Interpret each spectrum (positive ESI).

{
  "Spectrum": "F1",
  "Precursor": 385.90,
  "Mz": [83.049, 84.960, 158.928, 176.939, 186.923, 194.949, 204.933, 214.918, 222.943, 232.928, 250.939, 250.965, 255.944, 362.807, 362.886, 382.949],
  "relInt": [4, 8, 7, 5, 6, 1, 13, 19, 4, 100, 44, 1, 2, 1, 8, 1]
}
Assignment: Reads as inorganic or metal-containing ion. (p = 0.80). tR 793 s.

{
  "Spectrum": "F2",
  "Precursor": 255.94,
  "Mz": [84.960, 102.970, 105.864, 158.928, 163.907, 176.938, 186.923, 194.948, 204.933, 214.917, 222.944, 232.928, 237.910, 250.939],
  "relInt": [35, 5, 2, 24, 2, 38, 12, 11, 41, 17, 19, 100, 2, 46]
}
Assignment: Reads as inorganic or metal-containing ion. (p = 0.80). tR 802 s.

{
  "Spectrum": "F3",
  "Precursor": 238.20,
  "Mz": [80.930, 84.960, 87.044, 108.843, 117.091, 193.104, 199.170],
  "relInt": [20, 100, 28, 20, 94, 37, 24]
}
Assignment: Unknown. tR 807 s.

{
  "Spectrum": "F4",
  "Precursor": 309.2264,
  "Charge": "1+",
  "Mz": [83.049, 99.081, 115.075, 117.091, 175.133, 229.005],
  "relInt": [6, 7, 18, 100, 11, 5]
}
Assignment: By mass alone: 117.091 C6H13O2+, 99.081 C6H11O+, 83.049 C5H7O+. tR 809 s.

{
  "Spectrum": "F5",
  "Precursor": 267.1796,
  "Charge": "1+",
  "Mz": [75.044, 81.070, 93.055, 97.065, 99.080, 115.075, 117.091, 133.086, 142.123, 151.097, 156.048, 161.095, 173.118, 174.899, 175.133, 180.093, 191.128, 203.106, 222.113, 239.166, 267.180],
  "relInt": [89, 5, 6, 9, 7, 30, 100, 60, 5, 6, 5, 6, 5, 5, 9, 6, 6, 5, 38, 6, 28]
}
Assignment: By mass alone: 133.086 C6H13O3+, 117.091 C6H13O2+, 93.055 C3H9O3+, 75.044 C3H7O2+. tR 829 s.

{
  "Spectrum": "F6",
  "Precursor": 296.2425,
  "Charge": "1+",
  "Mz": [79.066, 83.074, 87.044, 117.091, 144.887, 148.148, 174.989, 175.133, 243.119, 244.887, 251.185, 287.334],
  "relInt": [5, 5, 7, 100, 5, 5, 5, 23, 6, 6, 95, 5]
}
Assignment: By mass alone: 87.044 C4H7O2+. tR 833 s.

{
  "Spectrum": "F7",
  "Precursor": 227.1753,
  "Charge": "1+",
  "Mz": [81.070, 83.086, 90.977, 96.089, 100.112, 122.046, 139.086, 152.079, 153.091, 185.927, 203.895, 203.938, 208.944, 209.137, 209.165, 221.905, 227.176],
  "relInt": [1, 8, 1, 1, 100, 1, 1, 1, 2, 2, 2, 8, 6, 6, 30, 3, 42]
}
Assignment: By mass alone: 100.112 C6H14N+, 83.086 C6H11+. tR 836 s.

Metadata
Source given for the study: environmental samples
Mass spectrometer: Q Exactive
Preparation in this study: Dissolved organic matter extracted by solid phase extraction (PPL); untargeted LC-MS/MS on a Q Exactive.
Sample: extract: solid phase extraction PPL; material: coral reef dissolved organic matter (PPL extract); setting: coral reef incubation experiment
Study: Coral reef DOM - REACTOME Hawaii 2017
